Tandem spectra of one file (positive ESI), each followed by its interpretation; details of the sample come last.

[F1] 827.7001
over 30%: 184.041
10 to 30%: 809.713,767.656
up to 10%: 798.368,797.512,768.625 [C45H87NO6P+ (loss of C3H9N)],766.630,618.731
Interpretation: A weak lead: SM 43:2;O2, C48H95N2O6P, [M+H]+. Confidence 0.51. It comes off at 23.8 min.

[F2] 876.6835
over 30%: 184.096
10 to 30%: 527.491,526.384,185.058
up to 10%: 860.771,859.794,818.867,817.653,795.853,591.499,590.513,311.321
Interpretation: Tentative composition C52H95NO7P+. A better scan would help confirm this. It comes off at 23.8 min.

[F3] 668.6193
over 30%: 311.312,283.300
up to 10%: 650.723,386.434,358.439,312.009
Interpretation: Tentative composition C41H82NO5+. It comes off at 23.9 min.

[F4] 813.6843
over 30%: 184.053
10 to 30%: 795.780,784.415,783.515
up to 10%: 796.776,794.927,778.709,754.688,753.726,689.663,672.771,671.702,651.701 [C44H91O2+],650.775,619.740,618.753,504.219
Interpretation: Likely the lipid SM 42:2;O2 (C47H93N2O6P, [M+H]+). A better scan would help confirm this. Confidence 0.74. It comes off at 23.9 min.

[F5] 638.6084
over 30%: 311.295 [C20H39O2+],283.264 [C18H35O2+]
10 to 30%: 638.610 [C40H80NO4+ precursor]
Interpretation: Tentative composition C40H80NO4+. Confidence 0.85. It comes off at 23.9 min.

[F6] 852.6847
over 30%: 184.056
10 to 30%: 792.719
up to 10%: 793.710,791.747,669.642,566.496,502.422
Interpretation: Tentative composition C50H95NO7P+. A better scan would help confirm this. It comes off at 24.0 min.

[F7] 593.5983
over 30%: 327.337 [C20H43N2O+],310.311 [C20H40NO+]
10 to 30%: 309.327 [C20H41N2+]
Interpretation: Likely CCCCCCCCCCCCCCCCCC(=O)NCCNC(=O)CCCCCCCCCCCCCCCCC or a close isomer (C38H76N2O2, [M+H]+). Class: Fatty Acyls. Confidence 0.75. It comes off at 24.0 min.
Possible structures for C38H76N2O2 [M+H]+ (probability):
CCCCCCCCCCCCCCCCCC(=O)NCCNC(=O)CCCCCCCCCCCCCCCCC: 75%
not listed: 25%

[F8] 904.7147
over 30%: 844.727,184.051 [C12H8O2+•]
10 to 30%: 886.745,885.848,845.742,843.671
up to 10%: 887.761,869.819,868.639,858.856,851.835,846.777,774.603,721.798,618.661,605.637,603.664,601.611,592.672,575.643,552.367,520.493
Interpretation: A weak lead: PC O-46:6, C54H98NO7P, [M+H]+. A better scan would help confirm this. Confidence 0.68. It comes off at 24.0 min.

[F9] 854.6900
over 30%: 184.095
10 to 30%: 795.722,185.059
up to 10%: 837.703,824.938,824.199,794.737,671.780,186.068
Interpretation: Tentative composition C50H95NO7P+. What was isolated is the M+2 isotope of that ion. It comes off at 24.1 min.

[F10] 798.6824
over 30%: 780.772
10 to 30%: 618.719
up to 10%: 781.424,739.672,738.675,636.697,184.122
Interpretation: Composition C47H92NO8+; not identified further. A better scan would help confirm this. Some main peaks are unassigned, so the spectrum may be mixed. It comes off at 24.1 min.

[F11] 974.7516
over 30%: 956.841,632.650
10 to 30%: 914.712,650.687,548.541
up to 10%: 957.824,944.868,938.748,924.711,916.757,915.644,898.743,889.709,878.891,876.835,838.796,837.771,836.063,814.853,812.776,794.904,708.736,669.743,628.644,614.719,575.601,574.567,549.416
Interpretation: Tentative composition C54H104NO13+. A better scan would help confirm this. It comes off at 24.1 min.

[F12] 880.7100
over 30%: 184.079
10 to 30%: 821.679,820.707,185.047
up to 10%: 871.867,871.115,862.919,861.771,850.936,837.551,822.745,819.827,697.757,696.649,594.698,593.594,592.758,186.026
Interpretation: Tentative composition C52H99NO7P+. A better scan would help confirm this. It comes off at 24.1 min.

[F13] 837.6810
over 30%: 778.609 [C44H86NNaO6P+ (loss of C3H9N)],654.617
10 to 30%: 146.982 [C2H5NaO4P+]
up to 10%: 837.684 [C47H95N2NaO6P+ precursor],632.636,614.624
Interpretation: Likely the lipid SM 42:1;O2 (C47H95N2O6P, [M+Na]+). Confidence 0.83. It comes off at 24.3 min.

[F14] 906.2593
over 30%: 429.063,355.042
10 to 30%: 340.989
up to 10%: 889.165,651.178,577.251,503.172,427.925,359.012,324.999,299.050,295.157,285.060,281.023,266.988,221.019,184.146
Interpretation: Likely siloxane background ion. A better scan would help confirm this. Confidence 0.93. It comes off at 24.3 min.

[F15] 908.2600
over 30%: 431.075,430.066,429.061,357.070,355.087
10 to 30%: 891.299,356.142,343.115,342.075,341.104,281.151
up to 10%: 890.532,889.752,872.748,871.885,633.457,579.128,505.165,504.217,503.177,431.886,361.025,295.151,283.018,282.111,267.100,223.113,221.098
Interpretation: Likely siloxane background ion. A better scan would help confirm this. Confidence 0.93. It comes off at 24.3 min.

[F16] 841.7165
over 30%: 781.691 [C47H94N2O4P+ (loss of C2H4O2)],184.065
10 to 30%: 841.722 [C49H98N2O6P+ precursor],823.762,782.712
up to 10%: 824.572,812.758,812.071,780.714,717.685,657.824
Interpretation: Likely the lipid SM 44:2;O2 (C49H97N2O6P, [M+H]+). A better scan would help confirm this. Confidence 0.70. It comes off at 24.4 min.

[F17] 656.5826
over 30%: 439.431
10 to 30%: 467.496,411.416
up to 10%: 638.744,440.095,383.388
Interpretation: Composition C39H78NO6+; not identified further. A better scan would help confirm this. Some main peaks are unassigned, so the spectrum may be mixed. It comes off at 24.5 min.

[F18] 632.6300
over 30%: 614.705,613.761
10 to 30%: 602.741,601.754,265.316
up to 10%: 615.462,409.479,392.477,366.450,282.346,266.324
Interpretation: Likely inorganic or metal-containing ion. Confidence 0.80. It comes off at 24.5 min.

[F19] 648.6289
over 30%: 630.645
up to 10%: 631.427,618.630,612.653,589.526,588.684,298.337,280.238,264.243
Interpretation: Tentative composition C42H82NO3+. A better scan would help confirm this. Some main peaks are unassigned, so the spectrum may be mixed. It comes off at 24.5 min.

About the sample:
MS platform: LTQ Velos ETD
This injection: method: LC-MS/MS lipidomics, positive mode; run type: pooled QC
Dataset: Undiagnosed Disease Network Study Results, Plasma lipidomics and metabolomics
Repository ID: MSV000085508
